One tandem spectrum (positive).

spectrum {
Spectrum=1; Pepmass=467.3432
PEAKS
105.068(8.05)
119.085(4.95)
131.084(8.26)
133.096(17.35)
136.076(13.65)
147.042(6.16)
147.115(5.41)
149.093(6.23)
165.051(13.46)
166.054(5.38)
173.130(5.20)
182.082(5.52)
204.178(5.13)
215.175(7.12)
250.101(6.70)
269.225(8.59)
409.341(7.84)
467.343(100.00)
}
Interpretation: Fragments with one fitting formula: 136.076 C8H10NO+, 119.085 C9H11+. Elutes at 7.3 min.

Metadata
Species: Mus musculus
Acquired on: impact
Study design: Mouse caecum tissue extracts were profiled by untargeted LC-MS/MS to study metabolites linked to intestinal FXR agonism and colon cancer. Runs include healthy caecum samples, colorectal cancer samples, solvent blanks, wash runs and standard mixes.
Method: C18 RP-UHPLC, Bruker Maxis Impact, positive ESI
Health: healthy
Material: caecum tissue
Extract: methanol-water (1:1)
Study: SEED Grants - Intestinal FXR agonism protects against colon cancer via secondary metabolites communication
